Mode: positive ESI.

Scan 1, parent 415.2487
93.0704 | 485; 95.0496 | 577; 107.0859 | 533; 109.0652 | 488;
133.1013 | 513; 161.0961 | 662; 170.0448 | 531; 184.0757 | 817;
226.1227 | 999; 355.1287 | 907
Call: By mass alone: 133.1013 C10H13+, 109.0652 C7H9O+, 107.0859 C8H11+, 95.0496 C6H7O+, 93.0704 C7H9+. Retention 574 s.

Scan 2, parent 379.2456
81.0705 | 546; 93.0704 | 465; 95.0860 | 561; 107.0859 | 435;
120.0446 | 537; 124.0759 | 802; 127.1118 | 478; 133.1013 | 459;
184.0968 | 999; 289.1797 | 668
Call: By mass alone: 133.1013 C10H13+, 127.1118 C8H15O+, 124.0759 C7H10NO+, 107.0859 C8H11+, 95.0860 C7H11+, 93.0704 C7H9+, 81.0705 C6H9+. Retention 559 s.

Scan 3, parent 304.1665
86.0970 | 370 [C5H12N+]; 120.0810 | 173 [C8H10N+]; 146.0600 | 386 [C9H8NO+]; 163.1118 | 104 [C11H15O+];
185.0379 | 706; 191.0815 | 117 [C10H11N2O2+]; 191.1068 | 229 [C12H15O2+]; 231.1491 | 329 [C14H19N2O+ loss of C2H3NO2];
259.1440 | 999 [C15H19N2O2+ loss of CH3NO]; 287.1387 | 204 [C16H19N2O3+ loss of NH3]
Call: Likely formula C16H21N3O3 ([M+H]+, ion C16H22N3O3+). Class: Carboxylic acids and derivatives. A better scan would help confirm this. Retention 584 s.

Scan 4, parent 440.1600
85.0653 | 108 [C5H9O+]; 127.0755 | 193 [C7H11O2+]; 165.0229 | 70 [C6H5N4S+]; 182.0495 | 354 [C6H8N5S+];
194.0495 | 115; 205.0542 | 113; 231.0698 | 497; 248.0960 | 999;
308.1173 | 992; 440.1597 | 538 [precursor]
Call: Best ion formula, uncertain: C18H26N5O6S+. Retention 573 s.

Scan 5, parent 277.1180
120.0446 | 242 [C7H6NO+]; 120.0810 | 227 [C8H10N+]; 148.0392 | 392 [C8H6NO2+]; 163.0389 | 409 [C9H7O3+];
191.0338 | 281 [C10H7O4+ loss of C4H10N2]; 193.0495 | 408 [C10H9O4+ loss of C4H8N2]; 205.1336 | 683 [C12H17N2O+ loss of C2O3]; 219.0656 | 999 [C12H11O4+ loss of C2H6N2];
233.1284 | 981 [C13H17N2O2+ loss of CO2]; 235.0599 | 285
Call: Best ion formula, uncertain: C14H17N2O4+. Retention 554 s.

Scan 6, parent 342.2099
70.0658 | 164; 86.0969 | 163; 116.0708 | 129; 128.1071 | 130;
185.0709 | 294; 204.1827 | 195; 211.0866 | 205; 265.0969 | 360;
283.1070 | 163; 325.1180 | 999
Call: By mass alone: 128.1071 C7H14NO+, 116.0708 C5H10NO2+, 86.0969 C5H12N+, 70.0658 C4H8N+. Often a marker: 86.0969 (leucine or isoleucine immonium), 70.0658 (proline immonium); isomers are possible. Retention 544 s.

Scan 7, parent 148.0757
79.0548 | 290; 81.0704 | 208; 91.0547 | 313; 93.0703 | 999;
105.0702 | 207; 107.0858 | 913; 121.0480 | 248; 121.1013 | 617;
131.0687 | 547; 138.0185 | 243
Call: Composition C9H10NO+; not identified further. Possibly formed in the source. Some main peaks are unassigned, so the spectrum may be mixed. Retention 555 s.

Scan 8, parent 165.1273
79.0547 | 715 [C6H7+ loss of C5H10O]; 91.0546 | 317 [C7H7+ loss of C4H10O]; 93.0702 | 649 [C7H9+ loss of C4H8O]; 97.0651 | 409 [C6H9O+ loss of C5H8];
100.0759 | 999; 107.0857 | 892 [C8H11+ loss of C3H6O]; 121.0648 | 450 [C8H9O+ loss of C3H8]; 121.1011 | 522 [C9H13+ loss of C2H4O];
125.0708 | 558; 149.0957 | 310 [C10H13O+ loss of CH4]
Call: Composition C11H17O+; not identified further. Retention 537 s.

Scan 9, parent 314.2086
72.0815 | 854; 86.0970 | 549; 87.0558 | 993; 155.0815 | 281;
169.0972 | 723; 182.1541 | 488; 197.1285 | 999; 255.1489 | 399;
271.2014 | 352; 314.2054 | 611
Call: By mass alone: 169.0972 C8H13N2O2+, 155.0815 C7H11N2O2+, 87.0558 C3H7N2O+, 86.0970 C5H12N+, 72.0815 C4H10N+. Often a marker: 86.0970 (leucine or isoleucine immonium); isomers are possible. Retention 576 s.

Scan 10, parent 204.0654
86.0970 | 301; 104.0498 | 116 [C7H6N+]; 110.0604 | 135; 117.0575 | 118 [C8H7N+•];
132.0808 | 297 [C9H10N+ loss of C2O3]; 148.0393 | 112 [C8H6NO2+ loss of C3H4O]; 158.1175 | 223; 160.0757 | 449 [C10H10NO+ loss of CO2];
186.0547 | 181 [C11H8NO2+ loss of H2O]; 204.0652 | 999 [precursor]
Call: Tentatively 4-(but-2-ynoylamino)benzoic acid, CC#CC(=O)Nc1ccc(C(=O)O)cc1 (C11H9NO3, [M+H]+). Retention 539 s.
Candidates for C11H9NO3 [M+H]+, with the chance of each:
  4-(but-2-ynoylamino)benzoic acid, CC#CC(=O)Nc1ccc(C(=O)O)cc1, p=0.55
  none of these, p=0.45

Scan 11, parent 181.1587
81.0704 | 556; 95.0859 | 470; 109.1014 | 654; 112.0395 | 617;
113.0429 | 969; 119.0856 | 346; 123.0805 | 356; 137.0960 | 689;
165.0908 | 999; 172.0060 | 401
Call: By mass alone: 137.0960 C9H13O+, 123.0805 C8H11O+, 109.1014 C8H13+, 95.0859 C7H11+, 81.0704 C6H9+. Retention 540 s.

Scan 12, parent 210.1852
81.0704 | 296 [C6H9+]; 95.0860 | 999 [C7H11+]; 100.0397 | 158; 109.1015 | 441 [C8H13+];
146.0600 | 196; 151.1481 | 119 [C11H19+ loss of C2H5NO]; 168.1746 | 219 [C11H22N+ loss of C2H2O]; 182.1540 | 128 [C11H20NO+ loss of C2H4];
193.1223 | 213; 210.1850 | 332 [precursor]
Call: Likely formula C13H23NO ([M+H]+, ion C13H24NO+). Retention 571 s.
Candidates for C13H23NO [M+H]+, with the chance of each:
  N-[(2E,4E)-undeca-2,4-dienyl]acetamide, CCCCCCC=CC=CCNC(C)=O, p=0.47
  none of these, p=0.53

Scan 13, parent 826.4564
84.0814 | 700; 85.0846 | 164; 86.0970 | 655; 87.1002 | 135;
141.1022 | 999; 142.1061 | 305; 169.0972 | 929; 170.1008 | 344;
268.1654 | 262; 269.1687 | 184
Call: By mass alone: 169.0972 C8H13N2O2+, 141.1022 C7H13N2O+, 86.0970 C5H12N+, 84.0814 C5H10N+. Often a marker: 86.0970 (leucine or isoleucine immonium), 84.0814 (lysine or pipecolate immonium); isomers are possible. Retention 539 s.

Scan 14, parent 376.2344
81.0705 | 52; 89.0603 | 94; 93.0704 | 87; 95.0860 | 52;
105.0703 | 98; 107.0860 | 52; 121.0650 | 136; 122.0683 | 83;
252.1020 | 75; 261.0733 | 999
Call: By mass alone: 121.0650 C8H9O+, 107.0860 C8H11+, 105.0703 C8H9+, 95.0860 C7H11+, 93.0704 C7H9+, 89.0603 C4H9O2+, 81.0705 C6H9+. Retention 574 s.

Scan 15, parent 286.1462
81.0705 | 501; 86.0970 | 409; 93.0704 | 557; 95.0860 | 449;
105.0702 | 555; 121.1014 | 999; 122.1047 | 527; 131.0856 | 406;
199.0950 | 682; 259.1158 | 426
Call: By mass alone: 121.1014 C9H13+, 105.0702 C8H9+, 95.0860 C7H11+, 93.0704 C7H9+, 86.0970 C5H12N+, 81.0705 C6H9+. Retention 585 s.

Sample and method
Source: Streptomyces scabies
Mass spectrometer: Q Exactive
Medium: MYM
Extract: methanol
Genotype: knockout
Data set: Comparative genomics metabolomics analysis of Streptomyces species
